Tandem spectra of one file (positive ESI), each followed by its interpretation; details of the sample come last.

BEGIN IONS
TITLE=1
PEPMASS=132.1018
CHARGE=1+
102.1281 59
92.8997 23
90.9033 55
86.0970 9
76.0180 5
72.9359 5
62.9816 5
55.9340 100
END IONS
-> Ion formula C6H14NO2+; adduct and structure open. Much of the strong signal is not assigned to this ion. RT = 0.8 min

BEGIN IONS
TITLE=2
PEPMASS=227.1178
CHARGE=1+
212.0897 6
211.0856 82 C13H11N2O+ (loss of CH4)
210.1108 6
209.1057 10
197.1141 7
196.0329 8
184.0979 6
183.0917 55 C12H11N2+ (loss of C2H4O)
182.0820 48
181.0768 20
169.0718 11
168.0695 18
166.0641 12 C12H8N+ (loss of C2H7NO)
154.0654 19 C11H8N+ (loss of C3H7NO)
149.9056 9
142.0639 9
141.0571 6
132.9035 28
130.0638 6
128.0620 15 C10H8+•
116.0583 8
115.0536 100 C9H7+
92.0502 11 C6H6N+
91.0524 6
91.0264 11
87.0043 10
81.0346 8
80.0494 20 C5H6N+
79.0382 7
70.0646 9 C4H8N+
69.0328 11 C4H5O+
68.0483 14
66.0336 12 C4H4N+
58.0639 8
53.0392 6 C4H5+
51.9393 9
END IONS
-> Tentative composition C14H15N2O+. This spectrum alone may not be enough to confirm it. (p = 0.78). RT = 3.0 min

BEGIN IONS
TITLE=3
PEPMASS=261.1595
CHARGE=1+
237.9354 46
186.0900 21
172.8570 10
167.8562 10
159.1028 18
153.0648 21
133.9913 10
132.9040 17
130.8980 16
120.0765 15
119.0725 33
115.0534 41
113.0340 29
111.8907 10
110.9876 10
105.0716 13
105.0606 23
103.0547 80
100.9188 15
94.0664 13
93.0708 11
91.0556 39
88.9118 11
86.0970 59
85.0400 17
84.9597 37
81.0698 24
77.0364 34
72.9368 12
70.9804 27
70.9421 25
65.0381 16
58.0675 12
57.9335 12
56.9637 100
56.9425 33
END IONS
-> C15H21N2O2+; most likely C15H20N2O2 as [M+H]+. No structure assigned. Much of the strong signal is not assigned to this ion. RT = 5.4 min

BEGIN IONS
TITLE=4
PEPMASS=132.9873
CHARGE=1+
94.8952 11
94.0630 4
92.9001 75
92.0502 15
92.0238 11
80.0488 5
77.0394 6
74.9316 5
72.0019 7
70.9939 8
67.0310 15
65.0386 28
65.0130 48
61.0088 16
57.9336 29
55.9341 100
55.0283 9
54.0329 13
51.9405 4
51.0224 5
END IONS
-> Formula: undetermined. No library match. RT = 0.5 min

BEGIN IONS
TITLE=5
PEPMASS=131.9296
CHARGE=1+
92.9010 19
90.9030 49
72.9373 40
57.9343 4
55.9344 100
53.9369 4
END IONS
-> Reads as inorganic or metal-containing ion. (p = 0.80). RT = 1.0 min

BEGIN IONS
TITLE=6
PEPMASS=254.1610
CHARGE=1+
125.0706 13 C6H9N2O+
122.0965 5 C8H12N+
98.0602 19 C5H8NO+
80.0495 4 C5H6N+
71.0686 5
70.0651 100 C4H8N+
55.0540 5 C4H7+
END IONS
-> Tentatively Verpacamide A, NC(N)=NCCCC1NC(=O)C2CCCN2C1=O or a related isomer (C11H19N5O2, [M+H]+). Likely class: Carboxylic acids and derivatives. (p = 0.67). RT = 1.3 min.
Candidates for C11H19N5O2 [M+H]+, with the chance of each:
  Verpacamide A, NC(N)=NCCCC1NC(=O)C2CCCN2C1=O (67%)
  none of these (33%)

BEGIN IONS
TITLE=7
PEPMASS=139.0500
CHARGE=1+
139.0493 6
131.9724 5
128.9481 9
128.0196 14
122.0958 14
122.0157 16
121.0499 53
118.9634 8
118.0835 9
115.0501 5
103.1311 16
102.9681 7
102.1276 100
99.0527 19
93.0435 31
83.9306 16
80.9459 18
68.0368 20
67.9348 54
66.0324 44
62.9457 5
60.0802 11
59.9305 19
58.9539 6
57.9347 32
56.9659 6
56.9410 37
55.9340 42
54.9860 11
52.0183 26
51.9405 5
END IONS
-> C6H7N2O2+; most likely C6H6N2O2 as [M+H]+. No structure assigned. Much of the strong signal is not assigned to this ion. RT = 0.5 min

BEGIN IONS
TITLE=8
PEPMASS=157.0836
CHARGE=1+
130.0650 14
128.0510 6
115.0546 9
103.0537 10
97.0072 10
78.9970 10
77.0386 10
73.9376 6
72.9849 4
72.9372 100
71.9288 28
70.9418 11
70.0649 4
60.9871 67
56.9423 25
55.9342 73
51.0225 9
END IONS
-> Small ions: 51.0225 C4H3+. Formula: undetermined. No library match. RT = 1.9 min

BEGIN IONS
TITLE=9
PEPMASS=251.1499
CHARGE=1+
125.0705 10 C6H9N2O+
110.0708 12 C5H8N3+
98.0601 21 C5H8NO+
93.0447 9 C5H5N2+
83.0606 14 C4H7N2+
82.0625 5
82.0528 12
81.0440 6 C4H5N2+
70.0652 100 C4H8N+
56.0492 10 C3H6N+
53.0387 4 C4H5+
END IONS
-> C12H19N4O2+; most likely C12H18N4O2 as [M+H]+. No structure assigned. (p = 0.82). RT = 1.3 min

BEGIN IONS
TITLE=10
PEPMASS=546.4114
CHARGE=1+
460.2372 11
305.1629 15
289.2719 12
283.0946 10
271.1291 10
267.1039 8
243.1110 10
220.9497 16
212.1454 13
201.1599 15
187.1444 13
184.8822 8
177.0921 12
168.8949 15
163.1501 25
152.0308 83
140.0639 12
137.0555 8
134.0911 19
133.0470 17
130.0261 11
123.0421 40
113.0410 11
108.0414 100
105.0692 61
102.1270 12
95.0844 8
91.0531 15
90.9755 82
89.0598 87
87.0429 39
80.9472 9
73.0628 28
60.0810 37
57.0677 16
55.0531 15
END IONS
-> Small ions: 105.0692 C8H9+, 102.1270 C6H16N+, 89.0598 C4H9O2+, 60.0810 C3H10N+. Commonly read as 89.0598 (polyethylene glycol unit), though other structures fit. Formula: undetermined. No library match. RT = 18.5 min

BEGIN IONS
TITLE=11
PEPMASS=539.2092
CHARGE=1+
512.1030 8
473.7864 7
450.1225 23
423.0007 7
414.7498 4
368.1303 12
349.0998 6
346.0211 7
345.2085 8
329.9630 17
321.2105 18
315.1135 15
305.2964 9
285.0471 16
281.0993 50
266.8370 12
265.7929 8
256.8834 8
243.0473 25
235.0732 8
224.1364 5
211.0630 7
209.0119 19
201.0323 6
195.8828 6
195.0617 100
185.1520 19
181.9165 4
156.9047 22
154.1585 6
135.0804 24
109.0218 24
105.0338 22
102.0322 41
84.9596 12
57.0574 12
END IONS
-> Small ions: 154.1585 C10H20N+, 135.0804 C9H11O+. Formula: undetermined. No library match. RT = 10.0 min

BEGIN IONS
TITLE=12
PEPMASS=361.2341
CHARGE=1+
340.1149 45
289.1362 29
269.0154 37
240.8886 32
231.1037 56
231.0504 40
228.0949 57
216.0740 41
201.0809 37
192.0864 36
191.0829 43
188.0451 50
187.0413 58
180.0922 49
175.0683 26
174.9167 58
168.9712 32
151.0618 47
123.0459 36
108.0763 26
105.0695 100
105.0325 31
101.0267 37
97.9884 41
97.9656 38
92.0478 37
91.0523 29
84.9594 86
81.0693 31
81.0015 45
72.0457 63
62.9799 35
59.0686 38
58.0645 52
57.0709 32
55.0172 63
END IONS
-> Small ions: 105.0695 C8H9+, 81.0693 C6H9+, 58.0645 C3H8N+, 55.0172 C3H3O+. Formula: undetermined. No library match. RT = 9.4 min

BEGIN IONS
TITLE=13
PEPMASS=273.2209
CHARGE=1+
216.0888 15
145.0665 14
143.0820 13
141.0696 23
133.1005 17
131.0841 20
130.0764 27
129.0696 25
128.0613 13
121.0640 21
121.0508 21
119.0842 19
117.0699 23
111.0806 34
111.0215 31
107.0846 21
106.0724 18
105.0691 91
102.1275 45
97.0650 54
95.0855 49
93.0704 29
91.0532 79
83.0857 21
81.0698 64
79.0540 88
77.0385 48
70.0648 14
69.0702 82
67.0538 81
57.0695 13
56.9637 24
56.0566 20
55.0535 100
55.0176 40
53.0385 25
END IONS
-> Small ions: 133.1005 C10H13+, 129.0696 C10H9+, 117.0699 C9H9+, 111.0806 C7H11O+, 105.0691 C8H9+, 97.0650 C6H9O+, 95.0855 C7H11+, 93.0704 C7H9+, 83.0857 C6H11+, 81.0698 C6H9+, 79.0540 C6H7+, 77.0385 C6H5+, 70.0648 C4H8N+, 69.0702 C5H9+, 67.0538 C5H7+, 57.0695 C4H9+, 55.0535 C4H7+, 55.0176 C3H3O+, 53.0385 C4H5+. Formula: undetermined. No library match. RT = 15.3 min

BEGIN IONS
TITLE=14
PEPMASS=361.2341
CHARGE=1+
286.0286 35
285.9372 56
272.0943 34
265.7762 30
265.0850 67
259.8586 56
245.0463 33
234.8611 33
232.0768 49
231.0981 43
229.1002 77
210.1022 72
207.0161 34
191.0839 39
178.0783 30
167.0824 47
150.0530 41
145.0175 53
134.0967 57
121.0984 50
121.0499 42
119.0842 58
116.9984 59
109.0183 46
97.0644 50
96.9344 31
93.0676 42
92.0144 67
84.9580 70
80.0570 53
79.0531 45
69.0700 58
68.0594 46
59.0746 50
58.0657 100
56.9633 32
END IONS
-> Small ions: 134.0967 C9H12N+, 69.0700 C5H9+, 58.0657 C3H8N+. Formula: undetermined. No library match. RT = 8.9 min

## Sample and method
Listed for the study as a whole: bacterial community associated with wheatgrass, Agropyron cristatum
Instrument: Agilent iFunnel 6550 Q-ToF LC/MS System
Study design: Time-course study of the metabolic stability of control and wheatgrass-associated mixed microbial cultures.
This injection: material: mixed microbial culture
Project: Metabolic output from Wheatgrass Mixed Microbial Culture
